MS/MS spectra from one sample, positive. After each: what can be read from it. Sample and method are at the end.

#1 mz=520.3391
strong (>30%): 184.0725 [C5H15NO4P+]
medium (5-30%): 97.0986 309.0001 185.0750 420.0487 444.2616 [C23H41O6P+•] 503.3505 86.0958 [C5H12N+] 124.9979 176.0622 252.1625 168.1120 148.0576 103.1224 165.1049 265.1766 138.0451 167.9935 377.2480 105.1102 398.1785 182.0683
Annotation?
C26H51NO7P+; most likely C26H50NO7P as [M+H]+. No structure assigned. Class: Glycerophospholipids. Confidence 0.82. It comes off at 6.2 min.

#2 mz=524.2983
strong (>30%): 339.2897 [C21H39O3+] 184.0734 [C5H15NO4P+] 340.2904
medium (5-30%): 352.2836 [C21H38NO3+] 95.0855 [C7H11+] 306.2803 [C20H36NO+] 522.5956 135.1386 293.1898 164.9285 109.1057 227.0416 387.0554 139.0862 126.0043 186.0837 185.0774 341.2989 135.1167 [C10H15+] 248.1694 265.2430 412.2424
Identity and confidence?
C24H47NO9P+; most likely C24H46NO9P as [M+H]+. No structure assigned. Class: Glycerophospholipids. Confidence 0.82. It comes off at 6.6 min.

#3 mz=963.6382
strong (>30%): 482.3226 [C23H49NO7P+] 483.3275 464.3112 [C23H47NO6P+]
medium (5-30%): 341.3031 [C21H41O3+] 465.3164 342.3072 524.3840 363.0747 461.2676 320.9621 482.1008 169.0693 404.8454 411.3023 504.3085 484.2549 262.9054 570.4434 [C29H66NO5P2+] 257.0562 330.0605 562.3256 [C24H54NO9P2+] 484.3269
What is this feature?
Composition C46H97N2O14P2+; not identified further. This scan alone may not settle the call. Confidence 0.92. It comes off at 7.4 min.

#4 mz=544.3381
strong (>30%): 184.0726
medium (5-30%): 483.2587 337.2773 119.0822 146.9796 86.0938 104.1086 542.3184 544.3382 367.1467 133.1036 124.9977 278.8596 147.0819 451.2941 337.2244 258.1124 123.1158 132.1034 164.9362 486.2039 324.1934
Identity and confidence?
Tentative composition C28H51NO7P+. It comes off at 6.5 min.

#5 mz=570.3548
strong (>30%): 184.0736 [C5H15NO4P+]
medium (5-30%): 124.9995 [C2H6O4P+] 291.1922 275.2105 292.1666 [C13H27NO4P+] 272.2867 303.1612 242.1318 193.1954 [C14H25+] 251.2007 [C16H27O2+] 265.2548 185.0827 295.1198 207.0140 241.0998 301.1491 50.9332 281.1650 186.0786 281.0783 [C10H18O7P+] 302.1479 496.2669
Best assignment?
A weak lead: LPC 22:5, C30H52NO7P, [M+H]+. Confidence 0.58. It comes off at 6.8 min.

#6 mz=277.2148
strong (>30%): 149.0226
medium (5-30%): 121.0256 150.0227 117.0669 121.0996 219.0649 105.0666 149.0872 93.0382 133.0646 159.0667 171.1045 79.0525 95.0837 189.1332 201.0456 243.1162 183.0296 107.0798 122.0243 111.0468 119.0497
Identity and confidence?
Tentative composition C18H29O2+. This scan alone may not settle the call. Some main peaks are unassigned, so the spectrum may be mixed. It comes off at 7.0 min.

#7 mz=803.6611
strong (>30%): 184.0737 [C5H15NO4P+]
medium (5-30%): 185.0739 504.3052 103.0538 [C8H7+] 421.2296 474.1864 661.6097 343.2192 180.8980 451.7590 331.2718 649.1884 155.0040 400.2516 279.1918 378.9989 385.2939 393.2830 396.8348 435.1747 457.2426 652.8605
Identity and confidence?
Tentative composition C45H92N2O7P+. It comes off at 7.1 min.

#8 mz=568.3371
strong (>30%): 184.0727 [C5H15NO4P+]
medium (5-30%): 282.2786 [C18H36NO+] 185.0741 221.0967 [C16H13O+] 204.0812 [C15H10N+] 353.2005 230.1100 104.1057 291.1682 299.1559 391.2277 [C22H34NO3P+•] 251.0871 180.1634 332.2202 [C20H30NO3+] 227.2034 228.1092 363.7420 124.9933 179.1589 122.0265 414.2104 279.1949 [C17H27O3+]
What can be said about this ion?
A weak lead: LPC 22:6, C30H50NO7P, [M+H]+. Confidence 0.52. It comes off at 6.5 min.

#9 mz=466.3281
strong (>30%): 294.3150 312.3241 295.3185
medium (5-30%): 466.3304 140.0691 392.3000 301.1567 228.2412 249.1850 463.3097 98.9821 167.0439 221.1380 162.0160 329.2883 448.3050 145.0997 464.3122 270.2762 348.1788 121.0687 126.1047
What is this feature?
Composition C23H49NO6P+; not identified further. This scan alone may not settle the call. It comes off at 7.6 min.

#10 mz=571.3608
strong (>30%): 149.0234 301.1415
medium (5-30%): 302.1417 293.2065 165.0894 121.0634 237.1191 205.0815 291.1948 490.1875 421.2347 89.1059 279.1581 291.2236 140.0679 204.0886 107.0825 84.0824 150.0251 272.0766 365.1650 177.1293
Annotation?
No confident match or formula. It comes off at 7.5 min.

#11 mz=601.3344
strong (>30%): 341.3057 [C21H41O3+] 342.3079
medium (5-30%): 98.9861 301.1398 [C11H26O7P+] 321.2399 [C20H33O3+] 301.1717 321.1619 343.3134 261.0346 317.2109 [C20H29O3+] 155.0112 [C3H8O5P+] 320.2578 173.0249 267.2763 103.1203 306.2231 322.2743 349.2517 [C18H38O4P+] 323.2545 199.7905 121.1038 279.2149 [C14H31O5+]
Best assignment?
A weak lead: LPI 18:0, C27H53O12P, [M+H]+. Confidence 0.65. It comes off at 7.2 min.

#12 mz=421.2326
strong (>30%): 321.1451 [C12H27NaO6P+] 421.2325 [precursor]
medium (5-30%): 146.9819 [C2H5NaO4P+] 221.0537 [C6H15NaO5P+] 203.0453 141.0901 [C8H13O2+] 322.1438 274.1299 265.2640 103.1224 186.1084 284.1828 181.0852 [C10H13O3+] 212.0840 141.0673 145.0664 251.0495 296.1554 223.1410 310.1578 89.1041 195.1732 [C13H23O+]
Identity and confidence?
[M+Na]+ of C18H39O7P; best candidate, uncertain: Tri(butoxyethyl)phosphate, CCCCOCCOP(=O)(OCCOCCCC)OCCOCCCC. Class: Organic phosphoric acids and derivatives. Confidence 0.61. It comes off at 7.1 min.
Possible structures for C18H39O7P [M+Na]+ (probability): Tri(butoxyethyl)phosphate, CCCCOCCOP(=O)(OCCOCCCC)OCCOCCCC, p=66%; none of these, p=34%

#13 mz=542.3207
strong (>30%): 184.0715
medium (5-30%): 484.2535 146.9834 [C4H4O4P+] 483.2441 337.2745 [C21H37O3+] 119.0823 86.0944 104.1066 [C5H14NO+] 542.3209 [precursor] 95.0838 156.9753 338.2715 103.0760 [C5H11O2+] 118.0843 277.0999 155.1402 140.0797 340.3051 447.6532 111.1160 [C8H15+] 132.1033 208.0004
What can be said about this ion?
Tentative composition C26H50NNaO7P+. Class: Glycerophospholipids. Confidence 0.58. It comes off at 6.5 min.

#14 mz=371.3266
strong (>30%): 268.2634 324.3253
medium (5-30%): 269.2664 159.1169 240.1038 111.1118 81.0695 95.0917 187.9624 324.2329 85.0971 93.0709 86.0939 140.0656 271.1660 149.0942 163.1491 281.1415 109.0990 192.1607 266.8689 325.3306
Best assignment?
Tentative composition C21H43N2O3+. It comes off at 6.1 min.

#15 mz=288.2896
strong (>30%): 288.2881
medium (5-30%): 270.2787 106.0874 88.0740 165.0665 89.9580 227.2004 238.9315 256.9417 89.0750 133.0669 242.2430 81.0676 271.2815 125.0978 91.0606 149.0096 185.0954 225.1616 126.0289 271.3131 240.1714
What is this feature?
Composition C17H38NO2+; not identified further. It comes off at 5.6 min.

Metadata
Source given for the study: Pseudomonas aeruginosa group
Instrument: maXis
Setting: pH 5
Material: sputum culture in artificial CF medium
Data set: WinCF pH Experiments
Keywords: cystic fibrosis
